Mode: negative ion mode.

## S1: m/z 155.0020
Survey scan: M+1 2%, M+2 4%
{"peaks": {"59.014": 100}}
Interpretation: Ion formula probably C3H7O5S-. This spectrum alone may not be enough to confirm it. Estimated probability 0.84. Retention 320 s. Energy setting: 35.
Annotated peaks: 59.014 C2H3O2-
Ranked candidates for C3H8O5S [M-H]-: 45% LLQ, O=S(=O)(O)CC(O)CO | 3% 2,2-dihydroxypropane-1-sulfonic acid, CC(O)(O)CS(=O)(=O)O | 52% none of these

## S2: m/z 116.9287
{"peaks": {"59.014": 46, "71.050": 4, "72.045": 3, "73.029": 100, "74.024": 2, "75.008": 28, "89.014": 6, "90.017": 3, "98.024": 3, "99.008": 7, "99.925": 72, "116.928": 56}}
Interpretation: Likely inorganic or metal-containing ion. A better scan would help confirm this. Estimated probability 0.78. The spectrum may be mixed. Retention 320 s. Energy setting: 35.

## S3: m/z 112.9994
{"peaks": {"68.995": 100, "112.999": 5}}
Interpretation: Ion formula probably C3HN2O3-. A better scan would help confirm this. Some main peaks are unassigned, so the spectrum may be mixed. The spectrum may be mixed. Retention 321 s. Energy setting: 35.

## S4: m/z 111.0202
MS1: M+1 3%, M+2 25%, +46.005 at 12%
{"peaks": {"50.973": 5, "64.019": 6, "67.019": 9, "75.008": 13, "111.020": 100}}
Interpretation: Ion formula probably C4H3N2O2-. Retention 321 s. Energy setting: 35.

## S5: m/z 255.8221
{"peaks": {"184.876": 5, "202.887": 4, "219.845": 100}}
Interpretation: Likely inorganic or metal-containing ion. Estimated probability 0.80. Retention 321 s. Energy setting: 35.

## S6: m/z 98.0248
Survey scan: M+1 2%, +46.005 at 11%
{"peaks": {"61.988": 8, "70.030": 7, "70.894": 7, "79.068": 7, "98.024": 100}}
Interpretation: Composition C4H4NO2-; not identified further. Retention 321 s. Energy setting: 35.

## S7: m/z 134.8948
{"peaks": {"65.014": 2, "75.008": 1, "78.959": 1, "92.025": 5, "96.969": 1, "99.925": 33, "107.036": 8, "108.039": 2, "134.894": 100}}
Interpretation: No formula scored well. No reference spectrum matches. Retention 322 s. Energy setting: 35.

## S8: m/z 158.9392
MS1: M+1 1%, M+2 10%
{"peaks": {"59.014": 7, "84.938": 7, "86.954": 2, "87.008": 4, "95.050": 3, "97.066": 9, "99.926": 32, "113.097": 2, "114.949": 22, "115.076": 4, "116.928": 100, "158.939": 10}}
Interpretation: Likely inorganic or metal-containing ion. Estimated probability 0.80. Retention 322 s. Energy setting: 35.

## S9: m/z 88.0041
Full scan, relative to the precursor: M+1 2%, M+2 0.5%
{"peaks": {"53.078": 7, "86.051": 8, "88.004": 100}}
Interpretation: Composition C2H2NO3-; not identified further. A better scan would help confirm this. Retention 322 s. Energy setting: 35.

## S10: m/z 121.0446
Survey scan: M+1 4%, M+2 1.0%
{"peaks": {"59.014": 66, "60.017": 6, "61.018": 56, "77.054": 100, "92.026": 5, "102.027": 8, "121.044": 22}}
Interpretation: Mass differences fit CO2 to 77.054. No formula scored well. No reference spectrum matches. Retention 322 s. Energy setting: 35.

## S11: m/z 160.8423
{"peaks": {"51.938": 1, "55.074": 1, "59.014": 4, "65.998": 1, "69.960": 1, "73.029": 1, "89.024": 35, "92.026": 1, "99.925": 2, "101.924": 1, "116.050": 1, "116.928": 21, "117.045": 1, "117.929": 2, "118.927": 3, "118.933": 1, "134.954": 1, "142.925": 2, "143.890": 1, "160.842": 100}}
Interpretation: No formula scored well. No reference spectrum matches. Retention 322 s. Energy setting: 35.

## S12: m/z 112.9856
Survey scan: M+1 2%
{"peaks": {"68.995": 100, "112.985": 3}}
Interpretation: Likely Trifluoroacetic acid, O=C(O)C(F)(F)F (C2HF3O2, [M-H]-). Likely class: Carboxylic acids and derivatives. A better scan would help confirm this. Estimated probability 0.77. Retention 323 s. Energy setting: 35.
Annotated peaks: 112.985 C2F3O2- (precursor) | 68.995 CF3-
Ranked candidates for C2HF3O2 [M-H]-: 77% Trifluoroacetic acid, O=C(O)C(F)(F)F | 23% none of these

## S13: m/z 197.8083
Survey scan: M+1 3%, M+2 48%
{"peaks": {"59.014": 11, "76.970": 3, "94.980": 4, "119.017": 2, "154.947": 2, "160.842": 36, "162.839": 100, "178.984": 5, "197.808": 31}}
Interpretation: Likely inorganic or metal-containing ion. Estimated probability 0.80. Retention 323 s. Energy setting: 35.

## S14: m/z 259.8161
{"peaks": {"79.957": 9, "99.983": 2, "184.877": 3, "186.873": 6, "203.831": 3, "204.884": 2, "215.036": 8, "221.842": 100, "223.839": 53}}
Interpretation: Likely inorganic or metal-containing ion. Estimated probability 0.80. Retention 323 s. Energy setting: 35.

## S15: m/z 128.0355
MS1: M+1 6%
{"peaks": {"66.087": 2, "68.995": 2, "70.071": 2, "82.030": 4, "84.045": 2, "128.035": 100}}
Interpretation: Composition C5H6NO3-; not identified further. Retention 323 s. Energy setting: 35.

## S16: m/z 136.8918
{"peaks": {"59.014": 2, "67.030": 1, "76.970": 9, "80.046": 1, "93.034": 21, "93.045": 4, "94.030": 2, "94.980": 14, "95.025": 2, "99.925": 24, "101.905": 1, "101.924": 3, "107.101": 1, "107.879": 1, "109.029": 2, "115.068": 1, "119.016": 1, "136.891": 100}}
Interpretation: No formula scored well. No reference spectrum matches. Retention 324 s. Energy setting: 35.

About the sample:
Sample origin: Homo sapiens
MS platform: Thermo Orbitrap Fusion Lumos Tribrid
Study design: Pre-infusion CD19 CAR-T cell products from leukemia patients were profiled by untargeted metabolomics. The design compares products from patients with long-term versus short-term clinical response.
Method: HILIC negative mode
Clinical group: leukemia
Material: pre-infusion CD19 CAR-T cells
Sample: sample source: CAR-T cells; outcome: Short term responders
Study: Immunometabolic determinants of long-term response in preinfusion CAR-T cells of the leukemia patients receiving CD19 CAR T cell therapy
